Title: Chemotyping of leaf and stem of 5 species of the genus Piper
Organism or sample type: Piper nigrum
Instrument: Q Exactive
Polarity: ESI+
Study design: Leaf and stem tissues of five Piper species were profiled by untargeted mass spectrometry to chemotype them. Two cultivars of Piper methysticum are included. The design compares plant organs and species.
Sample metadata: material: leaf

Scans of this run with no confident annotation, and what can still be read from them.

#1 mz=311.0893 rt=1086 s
> {55.0202, 0.05}
> {70.9730, 0.06}
> {83.0109, 0.29} C2H4NaO2+
> {110.9630, 0.07}
> {129.0315, 0.85} C7H6NaO+
> {246.8818, 0.12}
> {246.9059, 0.23}
> {251.0679, 1.00} C14H12NaO3+
> {311.0895, 0.93} C16H16NaO5+ (precursor)
Annotation: Ion formula probably C16H16NaO5+.
Possible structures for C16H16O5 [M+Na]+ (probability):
0.12 CC(=O)OC(C)(C)C1Cc2c(ccc3ccc(=O)oc23)O1
0.88 other

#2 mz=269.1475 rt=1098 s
> {80.9484, 0.06}
> {83.0473, 0.03}
> {124.0735, 0.77} C5H11NNaO+
> {138.0890, 1.00} C6H13NNaO+
> {251.1996, 0.02}
Annotation: Ion formula probably C11H22N2NaO4+.

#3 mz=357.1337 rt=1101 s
> {69.0342, 1.00} C4H5O+
> {90.9772, 0.22}
> {149.0236, 0.14} C8H5O3+
> {207.1016, 0.18} C12H15O3+
> {211.0756, 0.12} C14H11O2+
> {220.9342, 0.25}
> {239.0705, 0.16} C15H11O3+
> {257.0807, 0.63} C15H13O4+
> {269.0810, 0.20} C16H13O4+
> {271.0965, 0.22} C16H15O4+
> {288.9207, 0.16}
> {297.0759, 0.28} C17H13O5+
> {310.1192, 0.20}
> {339.1226, 0.74} C20H19O5+
Annotation: Likely formula C20H20O6 ([M+H]+, ion C20H21O6+).

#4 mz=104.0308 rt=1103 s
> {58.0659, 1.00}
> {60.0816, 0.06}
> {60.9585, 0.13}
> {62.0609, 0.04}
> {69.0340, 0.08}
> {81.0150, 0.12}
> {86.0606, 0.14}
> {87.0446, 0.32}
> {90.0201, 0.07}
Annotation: Formula: undetermined. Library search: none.

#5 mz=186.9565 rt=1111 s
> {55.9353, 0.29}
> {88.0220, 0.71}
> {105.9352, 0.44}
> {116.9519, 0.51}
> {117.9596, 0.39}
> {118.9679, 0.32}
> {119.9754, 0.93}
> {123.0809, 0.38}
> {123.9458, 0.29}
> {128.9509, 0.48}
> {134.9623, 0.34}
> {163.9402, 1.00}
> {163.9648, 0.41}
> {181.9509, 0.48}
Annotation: Likely inorganic or metal-containing ion.

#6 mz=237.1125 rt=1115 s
> {59.0499, 0.07} C3H7O+
> {135.0807, 0.07} C9H11O+
> {154.9669, 0.04}
> {159.0805, 0.05} C11H11O+
> {163.0751, 0.08} C10H11O2+
> {167.0704, 0.15} C9H11O3+
> {172.9776, 0.22}
> {179.0701, 0.05} C10H11O3+
> {187.0755, 0.04} C12H11O2+
> {195.1018, 0.61} C11H15O3+
> {207.0649, 0.04} C11H11O4+
> {219.1019, 0.27} C13H15O3+
> {222.0893, 0.05}
> {237.1122, 1.00} C13H17O4+ (precursor)
Annotation: Likely formula C13H16O4 ([M+H]+, ion C13H17O4+).

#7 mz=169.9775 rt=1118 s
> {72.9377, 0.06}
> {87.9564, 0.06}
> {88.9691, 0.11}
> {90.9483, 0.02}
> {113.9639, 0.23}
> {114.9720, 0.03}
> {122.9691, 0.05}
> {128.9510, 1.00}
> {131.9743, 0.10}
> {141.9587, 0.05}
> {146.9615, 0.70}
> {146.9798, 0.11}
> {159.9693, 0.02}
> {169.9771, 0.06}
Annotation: Likely inorganic or metal-containing ion.

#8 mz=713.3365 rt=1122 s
> {172.9480, 0.04}
> {184.2279, 0.04}
> {243.0842, 0.04} C9H16NaO6+
> {301.0871, 0.15} C20H13O3+
> {315.1049, 0.06} C12H20NaO8+
> {373.1100, 0.07}
> {385.1808, 0.16} C26H25O3+
> {429.1731, 0.05} C18H30NaO10+
> {469.2052, 0.16} C21H34NaO10+
> {499.2144, 0.08}
> {528.2187, 0.06} C23H37NaO12+•
> {540.5522, 0.04}
> {572.5316, 0.04}
> {713.3353, 1.00} C33H54NaO15+ (precursor)
Annotation: Likely formula C33H54O15 ([M+Na]+, ion C33H54NaO15+). This ion alone may not settle the call.
